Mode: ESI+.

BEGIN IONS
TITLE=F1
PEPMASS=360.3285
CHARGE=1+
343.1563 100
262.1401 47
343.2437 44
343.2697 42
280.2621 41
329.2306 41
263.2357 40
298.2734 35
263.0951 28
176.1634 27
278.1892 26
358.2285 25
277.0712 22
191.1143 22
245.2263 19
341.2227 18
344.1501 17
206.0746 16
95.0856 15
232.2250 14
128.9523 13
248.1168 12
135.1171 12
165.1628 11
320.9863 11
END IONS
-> Fragments with one fitting formula: 135.1171 C10H15+, 95.0856 C7H11+. No confident formula. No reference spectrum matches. RT 8.7 min.

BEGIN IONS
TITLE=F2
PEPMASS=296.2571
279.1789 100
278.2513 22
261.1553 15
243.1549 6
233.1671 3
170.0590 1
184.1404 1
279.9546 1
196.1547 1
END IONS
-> Best ion formula, uncertain: C18H34NO2+. This ion alone may not settle the call. Much of the strong signal is not assigned to this ion. RT 9.6 min.

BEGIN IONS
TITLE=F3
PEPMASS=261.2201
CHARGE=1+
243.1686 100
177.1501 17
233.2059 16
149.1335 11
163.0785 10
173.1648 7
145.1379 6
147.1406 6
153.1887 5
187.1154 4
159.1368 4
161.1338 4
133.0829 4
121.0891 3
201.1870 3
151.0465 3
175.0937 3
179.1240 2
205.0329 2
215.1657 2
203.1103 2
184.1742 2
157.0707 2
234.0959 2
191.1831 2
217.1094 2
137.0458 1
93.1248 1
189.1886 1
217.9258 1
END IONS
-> The ion is C18H29O+. This scan alone may not settle the call. Much of the strong signal is not assigned to this ion. RT 8.6 min.

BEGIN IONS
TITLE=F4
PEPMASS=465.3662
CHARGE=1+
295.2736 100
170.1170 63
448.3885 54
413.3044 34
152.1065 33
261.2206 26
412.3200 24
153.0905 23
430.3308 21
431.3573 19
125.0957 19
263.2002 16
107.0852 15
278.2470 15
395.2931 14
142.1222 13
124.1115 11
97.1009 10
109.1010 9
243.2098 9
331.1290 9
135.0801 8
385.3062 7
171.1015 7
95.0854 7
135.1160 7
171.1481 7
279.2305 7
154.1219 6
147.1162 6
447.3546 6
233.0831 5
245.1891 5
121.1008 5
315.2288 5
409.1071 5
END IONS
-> Best ion formula, uncertain: C27H49N2O4+. RT 9.3 min.
Fragment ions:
m/z 430.3308 C27H44NO3+
m/z 412.3200 C27H42NO2+
m/z 385.3062 C21H41N2O4+
m/z 295.2736 C18H35N2O+
m/z 279.2305 C18H31O2+
m/z 278.2470 C18H32NO+
m/z 263.2002 C17H27O2+
m/z 261.2206 C18H29O+
m/z 245.1891 C17H25O+
m/z 243.2098 C18H27+
m/z 171.1481 C9H19N2O+
m/z 171.1015 C9H15O3+
m/z 170.1170 C9H16NO2+
m/z 154.1219 C9H16NO+
m/z 153.0905 C9H13O2+
m/z 152.1065 C9H14NO+
m/z 147.1162 C11H15+
m/z 142.1222 C8H16NO+
m/z 135.1160 C10H15+
m/z 135.0801 C9H11O+
m/z 125.0957 C8H13O+
m/z 124.1115 C8H14N+
m/z 121.1008 C9H13+
m/z 109.1010 C8H13+
m/z 107.0852 C8H11+
m/z 97.1009 C7H13+
m/z 95.0854 C7H11+

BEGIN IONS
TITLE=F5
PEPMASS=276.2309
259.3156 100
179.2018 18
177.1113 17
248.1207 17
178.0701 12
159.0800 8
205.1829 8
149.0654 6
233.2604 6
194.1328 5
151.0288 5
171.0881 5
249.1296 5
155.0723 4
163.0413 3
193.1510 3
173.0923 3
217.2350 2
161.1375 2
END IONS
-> The ion is C18H30NO+. This scan alone may not settle the call. Much of the strong signal is not assigned to this ion. RT 9.4 min.

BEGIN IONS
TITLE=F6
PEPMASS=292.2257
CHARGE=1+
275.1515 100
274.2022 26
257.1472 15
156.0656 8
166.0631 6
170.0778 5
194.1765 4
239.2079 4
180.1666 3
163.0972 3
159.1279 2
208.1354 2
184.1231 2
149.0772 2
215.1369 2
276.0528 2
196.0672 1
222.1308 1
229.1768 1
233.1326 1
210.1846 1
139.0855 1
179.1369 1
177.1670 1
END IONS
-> Best ion formula, uncertain: C18H30NO2+. Much of the strong signal is not assigned to this ion. RT 9.0 min.

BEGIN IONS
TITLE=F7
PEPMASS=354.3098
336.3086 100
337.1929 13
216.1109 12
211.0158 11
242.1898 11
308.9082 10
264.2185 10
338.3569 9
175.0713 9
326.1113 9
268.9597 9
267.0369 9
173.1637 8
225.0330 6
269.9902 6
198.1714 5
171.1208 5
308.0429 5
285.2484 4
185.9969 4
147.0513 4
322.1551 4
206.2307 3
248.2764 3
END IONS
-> Likely siloxane background ion. This scan alone may not settle the call. RT 8.8 min.

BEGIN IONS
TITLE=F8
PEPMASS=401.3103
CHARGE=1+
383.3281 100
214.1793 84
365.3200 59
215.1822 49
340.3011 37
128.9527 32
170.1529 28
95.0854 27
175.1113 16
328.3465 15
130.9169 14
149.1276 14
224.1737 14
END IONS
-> Fragments with one fitting formula: 149.1276 C6H17N2O2+, 95.0854 C7H11+. No confident formula. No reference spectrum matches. RT 9.1 min.

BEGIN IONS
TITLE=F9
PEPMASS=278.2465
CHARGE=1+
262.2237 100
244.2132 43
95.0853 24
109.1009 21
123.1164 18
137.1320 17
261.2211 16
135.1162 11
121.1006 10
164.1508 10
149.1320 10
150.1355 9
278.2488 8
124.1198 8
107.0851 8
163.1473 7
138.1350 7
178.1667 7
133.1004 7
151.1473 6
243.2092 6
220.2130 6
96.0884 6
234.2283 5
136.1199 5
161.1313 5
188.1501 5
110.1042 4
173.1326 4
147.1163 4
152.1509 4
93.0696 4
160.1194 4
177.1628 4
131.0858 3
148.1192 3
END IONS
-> The ion is C18H32NO+. This scan alone may not settle the call. Much of the strong signal is not assigned to this ion. RT 9.4 min.

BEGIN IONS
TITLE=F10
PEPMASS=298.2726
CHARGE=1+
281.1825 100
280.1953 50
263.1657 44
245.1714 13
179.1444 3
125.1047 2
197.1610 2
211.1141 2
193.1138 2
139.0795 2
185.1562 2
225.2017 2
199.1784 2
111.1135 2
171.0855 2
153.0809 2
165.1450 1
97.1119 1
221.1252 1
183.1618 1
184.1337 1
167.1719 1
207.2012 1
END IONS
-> The ion is C18H36NO2+. This scan alone may not settle the call. Much of the strong signal is not assigned to this ion. RT 8.8 min.

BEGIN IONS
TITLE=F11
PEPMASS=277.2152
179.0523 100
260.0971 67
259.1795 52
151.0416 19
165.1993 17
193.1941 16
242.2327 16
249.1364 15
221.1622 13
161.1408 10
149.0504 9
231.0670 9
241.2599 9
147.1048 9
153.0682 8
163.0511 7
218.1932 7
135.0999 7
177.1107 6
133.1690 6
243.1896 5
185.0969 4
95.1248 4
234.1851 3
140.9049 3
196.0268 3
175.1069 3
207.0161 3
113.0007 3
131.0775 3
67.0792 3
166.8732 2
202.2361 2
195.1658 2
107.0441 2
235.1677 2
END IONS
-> The ion is C18H29O2+. This scan alone may not settle the call. Much of the strong signal is not assigned to this ion. RT 9.2 min.

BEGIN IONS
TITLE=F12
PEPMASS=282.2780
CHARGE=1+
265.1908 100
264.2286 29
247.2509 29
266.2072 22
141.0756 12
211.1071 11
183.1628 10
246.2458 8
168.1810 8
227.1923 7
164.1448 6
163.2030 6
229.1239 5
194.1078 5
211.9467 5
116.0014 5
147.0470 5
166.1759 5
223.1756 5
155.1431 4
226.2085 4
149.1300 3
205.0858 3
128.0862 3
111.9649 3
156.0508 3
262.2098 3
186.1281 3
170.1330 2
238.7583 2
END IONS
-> Best ion formula, uncertain: C18H36NO+. Much of the strong signal is not assigned to this ion. RT 9.6 min.

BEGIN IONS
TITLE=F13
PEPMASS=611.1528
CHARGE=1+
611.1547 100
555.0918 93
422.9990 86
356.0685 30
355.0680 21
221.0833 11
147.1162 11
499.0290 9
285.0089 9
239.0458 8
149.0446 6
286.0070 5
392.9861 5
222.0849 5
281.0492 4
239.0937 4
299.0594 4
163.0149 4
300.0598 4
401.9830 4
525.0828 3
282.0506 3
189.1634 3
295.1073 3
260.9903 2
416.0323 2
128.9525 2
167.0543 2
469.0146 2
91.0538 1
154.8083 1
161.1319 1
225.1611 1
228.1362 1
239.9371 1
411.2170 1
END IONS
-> Precursor loses C4H8 to 555.0918. Fragments with one fitting formula: 147.1162 C11H15+. No confident formula. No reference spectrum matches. RT 8.9 min.

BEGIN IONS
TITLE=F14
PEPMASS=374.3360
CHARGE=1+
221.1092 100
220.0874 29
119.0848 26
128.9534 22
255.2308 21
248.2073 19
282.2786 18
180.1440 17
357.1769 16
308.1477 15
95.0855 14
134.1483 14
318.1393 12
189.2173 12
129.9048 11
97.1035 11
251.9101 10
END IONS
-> Fragments with one fitting formula: 119.0848 C9H11+, 95.0855 C7H11+. No confident formula. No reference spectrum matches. RT 8.8 min.

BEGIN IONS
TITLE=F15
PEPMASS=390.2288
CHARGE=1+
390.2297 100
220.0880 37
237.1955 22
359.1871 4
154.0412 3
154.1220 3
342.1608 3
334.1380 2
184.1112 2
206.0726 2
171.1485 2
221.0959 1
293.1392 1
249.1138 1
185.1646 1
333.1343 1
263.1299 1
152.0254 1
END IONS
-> Formula candidates: C22H33ClN3O+ 0.29. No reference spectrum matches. RT 8.9 min.

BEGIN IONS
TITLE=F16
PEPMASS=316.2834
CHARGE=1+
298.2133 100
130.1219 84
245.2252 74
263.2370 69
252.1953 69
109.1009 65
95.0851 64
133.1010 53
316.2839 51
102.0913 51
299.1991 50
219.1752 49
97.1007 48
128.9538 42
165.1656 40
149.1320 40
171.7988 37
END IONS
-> Best ion formula, uncertain: C18H38NO3+. RT 8.6 min.
Fragment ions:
m/z 316.2839 C18H38NO3+ precursor
m/z 263.2370 C18H31O+
m/z 245.2252 C18H29+
m/z 149.1320 C11H17+
m/z 133.1010 C10H13+
m/z 109.1009 C8H13+
m/z 97.1007 C7H13+
m/z 95.0851 C7H11+

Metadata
Organism: Mus musculus
Mass spectrometer: LTQ Orbitrap Velos
Study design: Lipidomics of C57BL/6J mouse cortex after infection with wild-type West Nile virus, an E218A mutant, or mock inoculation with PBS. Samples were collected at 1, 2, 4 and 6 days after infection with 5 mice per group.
Sample metadata: time: 4 days; material: brain cortex; extract: MPLEx chloroform/methanol, lipid phase; treatment: wild-type West Nile virus; strain: C57BL/6J; method: LC-MS/MS lipidomics, positive mode, C18 150 mm
Title: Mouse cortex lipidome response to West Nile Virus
